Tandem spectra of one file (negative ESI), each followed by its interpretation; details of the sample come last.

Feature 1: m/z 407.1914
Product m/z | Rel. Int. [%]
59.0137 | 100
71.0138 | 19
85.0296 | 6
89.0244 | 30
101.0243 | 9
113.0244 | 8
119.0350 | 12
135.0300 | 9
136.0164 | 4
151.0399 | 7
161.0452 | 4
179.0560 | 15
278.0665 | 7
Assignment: C18H31O10-; most likely C18H32O10 as [M-H]-. No structure assigned. Collision energy 27.5.
Assigned peaks: m/z 179.0560 C6H11O6- | m/z 161.0452 C6H9O5- | m/z 151.0399 C8H7O3- | m/z 135.0300 C4H7O5- | m/z 119.0350 C4H7O4- | m/z 113.0244 C5H5O3- | m/z 101.0243 C4H5O3- | m/z 89.0244 C3H5O3- | m/z 85.0296 C4H5O2- | m/z 71.0138 C3H3O2- | m/z 59.0137 C2H3O2-

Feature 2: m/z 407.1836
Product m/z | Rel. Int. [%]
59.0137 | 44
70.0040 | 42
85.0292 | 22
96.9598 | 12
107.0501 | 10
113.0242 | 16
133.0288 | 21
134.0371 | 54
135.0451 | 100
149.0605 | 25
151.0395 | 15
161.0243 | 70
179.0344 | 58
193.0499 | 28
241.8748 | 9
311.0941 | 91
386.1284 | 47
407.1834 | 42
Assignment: Low-mass fragments fit 113.0242 C5H5O3-, 107.0501 C7H7O-, 85.0292 C4H5O2-, 59.0137 C2H3O2-. Possible markers: 113.0242 (hexuronic acid or hexose fragment). No formula scored well. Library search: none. Collision energy 27.5.

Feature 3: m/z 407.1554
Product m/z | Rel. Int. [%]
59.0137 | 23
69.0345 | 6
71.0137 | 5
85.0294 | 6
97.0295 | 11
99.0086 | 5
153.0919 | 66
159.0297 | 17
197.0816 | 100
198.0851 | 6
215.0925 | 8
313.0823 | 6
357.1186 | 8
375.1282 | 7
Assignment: Ion formula probably C17H27O11-. Collision energy 27.5.
Assigned peaks: m/z 215.0925 C10H15O5- | m/z 197.0816 C10H13O4- | m/z 159.0297 C6H7O5- | m/z 153.0919 C9H13O2- | m/z 99.0086 C4H3O3- | m/z 97.0295 C5H5O2- | m/z 85.0294 C4H5O2- | m/z 71.0137 C3H3O2- | m/z 69.0345 C4H5O- | m/z 59.0137 C2H3O2-

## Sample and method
Source given for the study: Osmanthus fragrans
MS platform: Q Exactive
Project: Reference metabolome of Osmanthus fragrans, several tissues, redundant spectra removed
